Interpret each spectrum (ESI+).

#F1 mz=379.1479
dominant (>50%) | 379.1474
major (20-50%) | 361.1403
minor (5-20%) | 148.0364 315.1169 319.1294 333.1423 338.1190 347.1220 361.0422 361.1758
Tentative composition C18H23N2O7+. RT 2.8 min.
Peaks:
- 315.1169: C13H19N2O7+
- 333.1423: C17H21N2O5+
- 347.1220: C17H19N2O6+
- 379.1474: precursor

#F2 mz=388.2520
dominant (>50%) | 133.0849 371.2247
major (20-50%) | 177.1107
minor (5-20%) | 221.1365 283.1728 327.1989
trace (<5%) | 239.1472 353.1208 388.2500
Likely Octaethylene glycol, OCCOCCOCCOCCOCCOCCOCCOCCO (C16H34O9, [M+NH4]+). RT 2.8 min.
Structure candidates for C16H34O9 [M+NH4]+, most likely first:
- 0.86 Octaethylene glycol, OCCOCCOCCOCCOCCOCCOCCOCCO
- 0.14 something else
Peaks:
- 133.0849: C6H13O3+ (piece *CCOCCOCCO)
- 177.1107: C8H17O4+ (piece *CCOCCOCCOCCO)
- 283.1728: C12H27O7+ (piece *OCCOCCOCCOCCOCCOCCO)
- 327.1989: C14H31O8+ (piece *OCCOCCOCCOCCOCCOCCOCCO)
- 371.2247: C16H35O9+
- 388.2500: precursor

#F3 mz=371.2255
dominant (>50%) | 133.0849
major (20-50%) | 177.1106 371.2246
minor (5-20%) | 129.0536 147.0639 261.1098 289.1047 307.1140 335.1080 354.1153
[M+H]+ of C16H34O9; best candidate, uncertain: Octaethylene glycol, OCCOCCOCCOCCOCCOCCOCCOCCO. RT 2.8 min.
Structure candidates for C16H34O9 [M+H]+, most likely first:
- 0.52 Octaethylene glycol, OCCOCCOCCOCCOCCOCCOCCOCCO
- 0.48 something else
Peaks:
- 129.0536: C6H9O3+
- 133.0849: C6H13O3+
- 147.0639: C6H11O4+
- 177.1106: C8H17O4+
- 371.2246: precursor

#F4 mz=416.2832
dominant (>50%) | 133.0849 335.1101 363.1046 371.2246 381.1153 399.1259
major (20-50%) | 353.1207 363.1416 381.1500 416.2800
The ion is C18H42NO9+. A better scan would help confirm this. RT 2.8 min.

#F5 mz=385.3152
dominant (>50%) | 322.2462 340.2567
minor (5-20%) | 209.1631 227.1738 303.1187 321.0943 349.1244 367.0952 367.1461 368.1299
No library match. Tentative formulas, best first: C20H41N4O3+, score 0.12. Mass differences fit C2H7N to 340.2567. RT 2.8 min.

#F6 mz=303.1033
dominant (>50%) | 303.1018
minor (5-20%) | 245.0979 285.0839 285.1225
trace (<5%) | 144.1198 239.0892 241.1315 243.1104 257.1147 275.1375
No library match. No formula scored well. RT 2.8 min.

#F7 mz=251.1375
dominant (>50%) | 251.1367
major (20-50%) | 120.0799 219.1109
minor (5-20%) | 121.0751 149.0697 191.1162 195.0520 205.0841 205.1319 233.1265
Tentative composition C13H19N2O3+. This spectrum alone may not be enough to confirm it. RT 2.9 min.
Peaks:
- 120.0799: C8H10N+
- 121.0751: C7H9N2+
- 149.0697: C8H9N2O+
- 191.1162: C11H15N2O+
- 205.0841: C12H13O3+
- 205.1319: C12H17N2O+
- 219.1109: C12H15N2O2+
- 233.1265: C13H17N2O2+
- 251.1367: precursor

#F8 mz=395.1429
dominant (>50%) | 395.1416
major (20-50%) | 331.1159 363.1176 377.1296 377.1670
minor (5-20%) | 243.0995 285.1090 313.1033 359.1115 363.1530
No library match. No formula scored well. RT 2.9 min.

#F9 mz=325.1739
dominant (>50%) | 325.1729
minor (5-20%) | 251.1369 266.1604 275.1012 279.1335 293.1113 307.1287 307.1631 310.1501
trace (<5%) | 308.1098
Tentative composition C16H25N2O5+. RT 2.9 min.
Peaks:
- 251.1369: C13H19N2O3+
- 266.1604: C14H22N2O3+•
- 307.1631: C16H23N2O4+
- 310.1501: C15H22N2O5+•
- 325.1729: precursor

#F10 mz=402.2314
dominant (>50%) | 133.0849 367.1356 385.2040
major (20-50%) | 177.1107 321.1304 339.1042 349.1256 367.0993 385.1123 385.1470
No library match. No formula scored well. Mass differences fit NH3 to 385.2040. Low-mass fragments fit 133.0849 C6H13O3+. RT 2.9 min.

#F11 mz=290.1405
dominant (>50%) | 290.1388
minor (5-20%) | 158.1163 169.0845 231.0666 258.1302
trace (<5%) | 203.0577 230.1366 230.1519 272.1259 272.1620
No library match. No formula scored well. Mass differences fit C3H9N to 231.0666. Low-mass fragments fit 169.0845 C9H13O3+, 158.1163 C8H16NO2+. RT 2.9 min.

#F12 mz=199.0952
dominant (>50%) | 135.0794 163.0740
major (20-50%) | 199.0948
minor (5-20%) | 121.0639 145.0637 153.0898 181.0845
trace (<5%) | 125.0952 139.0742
The ion is C10H15O4+. A better scan would help confirm this. RT 2.9 min.
Peaks:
- 121.0639: C8H9O+
- 135.0794: C9H11O+
- 145.0637: C10H9O+
- 153.0898: C9H13O2+
- 163.0740: C10H11O2+
- 181.0845: C10H13O3+
- 199.0948: precursor

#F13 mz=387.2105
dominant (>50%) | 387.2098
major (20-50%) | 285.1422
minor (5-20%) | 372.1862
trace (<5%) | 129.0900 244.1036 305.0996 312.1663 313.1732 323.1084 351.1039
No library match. Tentative formulas, best first: C18H31N2O7+, score 0.32. Low-mass fragments fit 129.0900 C7H13O2+. RT 2.9 min.

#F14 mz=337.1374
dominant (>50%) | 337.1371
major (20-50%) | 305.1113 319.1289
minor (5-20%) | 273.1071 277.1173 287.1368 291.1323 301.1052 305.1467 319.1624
The ion is C16H21N2O6+. RT 2.9 min.
Peaks:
- 291.1323: C15H19N2O4+
- 305.1113: C15H17N2O5+
- 337.1371: precursor

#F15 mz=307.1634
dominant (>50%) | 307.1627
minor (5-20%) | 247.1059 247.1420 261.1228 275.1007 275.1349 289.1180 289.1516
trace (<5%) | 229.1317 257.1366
Likely formula C16H22N2O4 ([M+H]+, ion C16H23N2O4+). RT 3.0 min.
Peaks:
- 229.1317: C14H17N2O+
- 247.1059: C13H15N2O3+
- 247.1420: C14H19N2O2+
- 289.1516: C16H21N2O3+
- 307.1627: precursor

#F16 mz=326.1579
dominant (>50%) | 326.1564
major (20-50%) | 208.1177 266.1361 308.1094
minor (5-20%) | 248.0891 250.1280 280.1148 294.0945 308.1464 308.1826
The ion is C16H24NO6+. RT 3.0 min.

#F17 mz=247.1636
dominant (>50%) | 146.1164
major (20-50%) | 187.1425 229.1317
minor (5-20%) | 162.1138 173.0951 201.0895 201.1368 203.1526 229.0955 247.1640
Likely formula C11H22N2O4 ([M+H]+, ion C11H23N2O4+). Class: Carboxylic acids and derivatives. RT 3.0 min.
Peaks:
- 146.1164: C7H16NO2+
- 187.1425: C9H19N2O2+
- 247.1640: precursor

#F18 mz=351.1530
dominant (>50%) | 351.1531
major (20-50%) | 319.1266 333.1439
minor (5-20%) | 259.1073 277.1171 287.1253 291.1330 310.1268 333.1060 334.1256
The ion is C17H23N2O6+. A better scan would help confirm this. RT 3.0 min.
Peaks:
- 310.1268: C15H20NO6+
- 319.1266: C16H19N2O5+
- 334.1256: C17H20NO6+
- 351.1531: precursor

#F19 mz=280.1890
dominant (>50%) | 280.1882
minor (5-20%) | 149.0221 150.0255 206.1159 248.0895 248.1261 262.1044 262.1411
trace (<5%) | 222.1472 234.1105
Tentative composition C16H26NO3+. This spectrum alone may not be enough to confirm it. RT 3.0 min.

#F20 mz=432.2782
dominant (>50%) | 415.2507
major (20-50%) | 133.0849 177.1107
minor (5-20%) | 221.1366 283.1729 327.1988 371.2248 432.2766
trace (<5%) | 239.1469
Likely Nonaethylene glycol, OCCOCCOCCOCCOCCOCCOCCOCCOCCO (C18H38O10, [M+NH4]+). RT 3.0 min.
Structure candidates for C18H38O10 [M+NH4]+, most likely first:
- 0.88 Nonaethylene glycol, OCCOCCOCCOCCOCCOCCOCCOCCOCCO
- 0.12 something else
Peaks:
- 133.0849: C6H13O3+ (piece *CCOCCOCCO)
- 177.1107: C8H17O4+ (piece *CCOCCOCCOCCO)
- 221.1366: C10H21O5+ (piece *CCOCCOCCOCCOCCO)
- 283.1729: C12H27O7+ (piece *OCCOCCOCCOCCOCCOCCO)
- 327.1988: C14H31O8+ (piece *OCCOCCOCCOCCOCCOCCOCCO)
- 371.2248: C16H35O9+ (piece *OCCOCCOCCOCCOCCOCCOCCOCCO)
- 415.2507: C18H39O10+
- 432.2766: precursor

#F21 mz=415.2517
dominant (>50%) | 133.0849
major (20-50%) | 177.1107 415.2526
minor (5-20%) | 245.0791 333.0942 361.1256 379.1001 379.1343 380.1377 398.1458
[M+H]+ of C18H38O10; best candidate, uncertain: Nonaethylene glycol, OCCOCCOCCOCCOCCOCCOCCOCCOCCO. RT 3.0 min.
Structure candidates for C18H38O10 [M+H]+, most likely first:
- 0.63 Nonaethylene glycol, OCCOCCOCCOCCOCCOCCOCCOCCOCCO
- 0.37 something else
Peaks:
- 133.0849: C6H13O3+
- 177.1107: C8H17O4+
- 415.2526: precursor

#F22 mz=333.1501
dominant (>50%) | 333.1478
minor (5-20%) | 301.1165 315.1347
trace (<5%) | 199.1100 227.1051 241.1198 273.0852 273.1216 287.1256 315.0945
The ion is C13H26NaO8+. Another ion of the same compound would help confirm this. RT 3.0 min.

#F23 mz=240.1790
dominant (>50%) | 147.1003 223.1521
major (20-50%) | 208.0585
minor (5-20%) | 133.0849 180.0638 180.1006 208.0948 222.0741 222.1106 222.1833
[M+NH4]+ of C10H22O5; a weak lead is Tetraglyme, COCCOCCOCCOCCOC or something close to it. RT 3.0 min.
Structure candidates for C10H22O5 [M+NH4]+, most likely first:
- 0.13 Tetraglyme, COCCOCCOCCOCCOC
- 0.87 something else
Peaks:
- 147.1003: C7H15O3+
- 223.1521: C10H23O5+

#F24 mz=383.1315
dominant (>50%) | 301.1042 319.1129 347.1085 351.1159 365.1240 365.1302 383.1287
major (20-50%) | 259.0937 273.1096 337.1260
Likely formula C18H22O9 ([M+H]+, ion C18H23O9+). RT 3.1 min.
Peaks:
- 259.0937: C15H15O4+
- 273.1096: C16H17O4+
- 301.1042: C17H17O5+
- 337.1260: C17H21O7+
- 383.1287: precursor

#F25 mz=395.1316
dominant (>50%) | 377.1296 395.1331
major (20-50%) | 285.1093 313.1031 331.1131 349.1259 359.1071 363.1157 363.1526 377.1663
Likely formula C19H22O9 ([M+H]+, ion C19H23O9+). RT 3.1 min.

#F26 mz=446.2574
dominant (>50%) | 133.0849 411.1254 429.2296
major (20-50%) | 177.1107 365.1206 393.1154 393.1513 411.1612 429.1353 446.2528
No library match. No formula scored well. Mass differences fit NH3 to 429.2296. Low-mass fragments fit 133.0849 C6H13O3+. RT 3.1 min.

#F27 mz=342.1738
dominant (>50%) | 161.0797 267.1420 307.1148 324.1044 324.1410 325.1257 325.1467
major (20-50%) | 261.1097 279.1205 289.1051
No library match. No formula scored well. Mass differences fit NH3 to 325.1467, C2H5NO2 to 267.1420. Low-mass fragments fit 161.0797 C7H13O4+. RT 3.1 min.

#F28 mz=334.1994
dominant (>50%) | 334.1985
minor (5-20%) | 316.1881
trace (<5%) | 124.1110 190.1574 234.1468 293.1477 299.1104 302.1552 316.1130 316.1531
Likely formula C19H27NO4 ([M+H]+, ion C19H28NO4+). RT 3.2 min.
Peaks:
- 124.1110: C8H14N+
- 190.1574: C13H20N+
- 234.1468: C14H20NO2+
- 316.1881: C19H26NO3+
- 334.1985: precursor

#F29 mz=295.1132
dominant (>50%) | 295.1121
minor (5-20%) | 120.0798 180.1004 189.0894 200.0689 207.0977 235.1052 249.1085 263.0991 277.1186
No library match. No formula scored well. Mass differences fit CH2O2 to 249.1085. RT 3.3 min.

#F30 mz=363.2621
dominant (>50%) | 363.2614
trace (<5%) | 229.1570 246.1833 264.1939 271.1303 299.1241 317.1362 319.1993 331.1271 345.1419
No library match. No formula scored well. RT 3.3 min.

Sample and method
Listed for the study as a whole: Synechococcus, environmental samples
Mass spectrometer: Orbitrap Fusion
Preparation in this study: Solid-phase extraction (PPL) of marine DOM; LC-MS/MS in positive mode on an Orbitrap Fusion.
Method: positive mode MS2, Orbitrap Fusion
Material: marine DOM (PPL extract)
Data set: DOM Interlab-LCMS 2021 - lab20
Repository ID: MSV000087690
